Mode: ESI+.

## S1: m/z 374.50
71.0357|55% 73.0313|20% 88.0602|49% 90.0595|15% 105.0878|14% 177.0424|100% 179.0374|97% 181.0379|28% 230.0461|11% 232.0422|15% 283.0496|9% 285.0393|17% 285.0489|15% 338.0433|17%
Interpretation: Not annotated. RT = 123 s

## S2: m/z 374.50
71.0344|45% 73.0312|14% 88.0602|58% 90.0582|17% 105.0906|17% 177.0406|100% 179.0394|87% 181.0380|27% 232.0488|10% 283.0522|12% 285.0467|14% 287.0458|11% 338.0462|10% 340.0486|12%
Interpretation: Small ions: 105.0906 C5H13O2+. RT = 191 s

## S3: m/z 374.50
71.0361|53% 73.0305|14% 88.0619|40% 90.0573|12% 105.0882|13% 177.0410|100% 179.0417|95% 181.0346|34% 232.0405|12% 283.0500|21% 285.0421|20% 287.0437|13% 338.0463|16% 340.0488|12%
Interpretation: Unknown. RT = 113 s

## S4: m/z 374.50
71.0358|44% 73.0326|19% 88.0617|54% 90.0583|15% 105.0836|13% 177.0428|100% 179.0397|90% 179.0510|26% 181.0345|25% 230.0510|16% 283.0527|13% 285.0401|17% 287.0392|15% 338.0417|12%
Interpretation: Unknown. RT = 225 s

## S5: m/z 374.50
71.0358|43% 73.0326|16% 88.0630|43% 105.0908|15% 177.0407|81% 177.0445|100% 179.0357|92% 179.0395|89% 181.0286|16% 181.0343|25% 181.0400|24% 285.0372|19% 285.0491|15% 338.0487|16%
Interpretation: Small ions: 105.0908 C5H13O2+. RT = 91 s

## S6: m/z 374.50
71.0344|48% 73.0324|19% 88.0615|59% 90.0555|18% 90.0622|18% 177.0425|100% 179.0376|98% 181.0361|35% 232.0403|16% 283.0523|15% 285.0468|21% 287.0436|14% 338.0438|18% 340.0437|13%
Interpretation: Small ions: 90.0555 C3H8NO2+. RT = 195 s

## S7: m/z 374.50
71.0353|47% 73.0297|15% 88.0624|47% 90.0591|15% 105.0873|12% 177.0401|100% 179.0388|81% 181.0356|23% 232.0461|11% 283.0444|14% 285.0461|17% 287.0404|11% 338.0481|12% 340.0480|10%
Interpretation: Not annotated. RT = 178 s

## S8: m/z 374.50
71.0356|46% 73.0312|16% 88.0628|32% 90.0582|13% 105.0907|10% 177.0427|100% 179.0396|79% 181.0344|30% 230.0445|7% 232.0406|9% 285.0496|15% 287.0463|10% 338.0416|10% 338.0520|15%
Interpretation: Small ions: 105.0907 C5H13O2+. RT = 116 s

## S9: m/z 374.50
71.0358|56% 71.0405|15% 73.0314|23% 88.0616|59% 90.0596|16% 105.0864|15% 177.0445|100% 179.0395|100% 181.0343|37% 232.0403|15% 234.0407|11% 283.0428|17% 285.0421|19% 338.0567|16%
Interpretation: Not annotated. RT = 192 s

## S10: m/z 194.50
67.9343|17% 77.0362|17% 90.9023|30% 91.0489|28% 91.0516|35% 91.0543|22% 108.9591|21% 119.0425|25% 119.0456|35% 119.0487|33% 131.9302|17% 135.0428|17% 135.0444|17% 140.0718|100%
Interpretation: Not annotated. RT = 142 s

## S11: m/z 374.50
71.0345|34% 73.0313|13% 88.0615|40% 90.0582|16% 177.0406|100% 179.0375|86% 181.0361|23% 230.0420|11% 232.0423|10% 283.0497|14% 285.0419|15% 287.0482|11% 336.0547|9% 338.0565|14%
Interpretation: Unassigned. RT = 203 s

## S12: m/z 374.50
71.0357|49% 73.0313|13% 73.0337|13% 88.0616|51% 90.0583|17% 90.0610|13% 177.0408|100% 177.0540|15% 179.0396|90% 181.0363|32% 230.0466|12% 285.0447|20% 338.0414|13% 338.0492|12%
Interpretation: Unknown. RT = 115 s

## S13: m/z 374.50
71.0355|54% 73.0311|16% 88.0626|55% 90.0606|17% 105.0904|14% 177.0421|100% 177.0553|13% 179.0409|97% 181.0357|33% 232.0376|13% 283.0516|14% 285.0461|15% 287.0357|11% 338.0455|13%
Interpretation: Unknown. RT = 110 s

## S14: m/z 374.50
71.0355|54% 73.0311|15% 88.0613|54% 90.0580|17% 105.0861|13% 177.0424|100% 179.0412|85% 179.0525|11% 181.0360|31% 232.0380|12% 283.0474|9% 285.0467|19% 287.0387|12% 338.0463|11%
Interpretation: Unknown. RT = 218 s

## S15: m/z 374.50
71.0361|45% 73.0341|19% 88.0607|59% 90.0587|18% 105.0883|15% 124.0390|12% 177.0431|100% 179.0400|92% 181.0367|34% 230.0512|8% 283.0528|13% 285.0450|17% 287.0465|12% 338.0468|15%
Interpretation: Small ions: 124.0390 C6H6NO2+. RT = 244 s

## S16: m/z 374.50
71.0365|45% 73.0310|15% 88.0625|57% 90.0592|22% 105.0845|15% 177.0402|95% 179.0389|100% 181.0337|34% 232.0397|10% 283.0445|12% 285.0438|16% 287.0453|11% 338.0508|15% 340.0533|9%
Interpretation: Not annotated. RT = 129 s

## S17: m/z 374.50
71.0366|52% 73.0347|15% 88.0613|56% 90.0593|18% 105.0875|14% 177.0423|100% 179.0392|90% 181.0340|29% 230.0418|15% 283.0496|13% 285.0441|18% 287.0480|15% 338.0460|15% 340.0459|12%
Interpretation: Unknown. RT = 228 s

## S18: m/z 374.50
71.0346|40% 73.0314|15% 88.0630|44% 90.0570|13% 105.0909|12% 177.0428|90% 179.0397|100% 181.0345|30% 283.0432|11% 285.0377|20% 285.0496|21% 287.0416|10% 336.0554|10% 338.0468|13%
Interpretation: Small ions: 105.0909 C5H13O2+. RT = 83 s

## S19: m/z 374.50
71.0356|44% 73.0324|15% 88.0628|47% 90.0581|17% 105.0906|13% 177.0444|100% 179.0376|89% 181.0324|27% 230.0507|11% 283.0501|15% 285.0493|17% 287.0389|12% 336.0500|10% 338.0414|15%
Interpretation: Small ions: 105.0906 C5H13O2+. RT = 246 s

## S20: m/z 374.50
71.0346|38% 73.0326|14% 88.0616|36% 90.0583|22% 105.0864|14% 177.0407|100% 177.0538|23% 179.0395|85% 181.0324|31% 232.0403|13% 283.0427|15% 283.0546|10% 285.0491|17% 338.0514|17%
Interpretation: No annotation. RT = 134 s

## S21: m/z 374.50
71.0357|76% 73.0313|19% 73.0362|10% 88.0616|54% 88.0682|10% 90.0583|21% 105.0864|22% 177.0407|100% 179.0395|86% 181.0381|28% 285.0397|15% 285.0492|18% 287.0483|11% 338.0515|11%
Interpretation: Unknown. RT = 201 s

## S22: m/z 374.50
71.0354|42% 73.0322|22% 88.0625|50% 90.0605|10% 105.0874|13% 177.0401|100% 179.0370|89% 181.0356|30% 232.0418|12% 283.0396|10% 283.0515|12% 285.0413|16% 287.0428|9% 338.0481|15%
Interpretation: Not annotated. RT = 257 s

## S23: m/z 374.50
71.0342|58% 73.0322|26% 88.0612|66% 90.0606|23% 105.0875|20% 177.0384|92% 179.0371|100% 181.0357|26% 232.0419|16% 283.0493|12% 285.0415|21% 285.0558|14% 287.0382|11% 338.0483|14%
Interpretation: No confident match or formula. RT = 97 s

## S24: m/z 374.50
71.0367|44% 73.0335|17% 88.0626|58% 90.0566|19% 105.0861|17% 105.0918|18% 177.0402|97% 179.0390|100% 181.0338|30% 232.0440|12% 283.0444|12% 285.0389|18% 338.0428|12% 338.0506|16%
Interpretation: No confident match or formula. RT = 139 s

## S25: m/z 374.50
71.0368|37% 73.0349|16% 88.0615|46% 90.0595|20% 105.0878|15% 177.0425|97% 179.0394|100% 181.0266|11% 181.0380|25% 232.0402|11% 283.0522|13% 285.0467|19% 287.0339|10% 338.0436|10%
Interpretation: No annotation. RT = 151 s

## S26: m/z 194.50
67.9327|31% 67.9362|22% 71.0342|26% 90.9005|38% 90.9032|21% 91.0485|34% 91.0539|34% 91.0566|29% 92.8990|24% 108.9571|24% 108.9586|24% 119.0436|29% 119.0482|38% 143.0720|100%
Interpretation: Unassigned. RT = 158 s

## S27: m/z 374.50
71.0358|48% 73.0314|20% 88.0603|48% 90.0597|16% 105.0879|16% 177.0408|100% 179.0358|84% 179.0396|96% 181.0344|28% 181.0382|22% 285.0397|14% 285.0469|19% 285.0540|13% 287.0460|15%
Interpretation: No annotation. RT = 142 s

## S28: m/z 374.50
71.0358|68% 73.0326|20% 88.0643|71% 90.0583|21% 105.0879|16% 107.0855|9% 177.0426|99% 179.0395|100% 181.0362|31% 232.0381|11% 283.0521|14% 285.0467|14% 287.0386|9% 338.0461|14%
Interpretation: Small ions: 107.0855 C8H11+. RT = 183 s

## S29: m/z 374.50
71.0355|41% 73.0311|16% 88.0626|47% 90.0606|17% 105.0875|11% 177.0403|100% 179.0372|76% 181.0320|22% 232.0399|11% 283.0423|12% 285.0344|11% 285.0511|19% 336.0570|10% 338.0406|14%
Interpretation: Unassigned. RT = 168 s

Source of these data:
Study organism: Water
Preparation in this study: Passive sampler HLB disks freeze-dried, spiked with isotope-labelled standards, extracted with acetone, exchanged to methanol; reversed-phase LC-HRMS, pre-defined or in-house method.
Material: drinking water passive sampler extract
Method: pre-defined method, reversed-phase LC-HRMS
Keywords: Network
MassIVE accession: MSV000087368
